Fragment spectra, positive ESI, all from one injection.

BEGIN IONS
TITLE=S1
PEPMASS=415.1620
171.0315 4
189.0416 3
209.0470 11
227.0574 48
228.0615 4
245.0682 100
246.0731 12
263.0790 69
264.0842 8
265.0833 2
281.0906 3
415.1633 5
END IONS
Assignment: Ion formula probably C19H27O10+. This scan alone may not settle the call. Some main peaks are unassigned, so the spectrum may be mixed. tR 4.0 min.

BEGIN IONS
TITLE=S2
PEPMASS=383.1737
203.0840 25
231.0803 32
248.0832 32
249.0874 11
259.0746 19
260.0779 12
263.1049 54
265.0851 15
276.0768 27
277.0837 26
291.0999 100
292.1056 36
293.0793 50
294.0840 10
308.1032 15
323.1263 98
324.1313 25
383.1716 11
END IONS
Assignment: Candidate ion formulas, none certain: C20H23N4O4+ (100% of fragment height). tR 4.4 min.

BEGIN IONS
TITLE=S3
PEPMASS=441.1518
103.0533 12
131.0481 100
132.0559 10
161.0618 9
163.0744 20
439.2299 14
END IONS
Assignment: C22H26NaO8+; most likely C22H26O8 as [M+Na]+. No structure assigned. tR 4.8 min.
Peaks: m/z 103.0533 C8H7+; m/z 131.0481 C9H7O+; m/z 163.0744 C10H11O2+

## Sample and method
Source given for the study: food metagenome
MS platform: maXis
Preparation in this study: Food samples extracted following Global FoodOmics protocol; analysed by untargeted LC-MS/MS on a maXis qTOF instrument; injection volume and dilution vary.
This injection: method: dilution 1x; material: chia seed black organic superfood
Project: GFOP - subsets - Qemistree
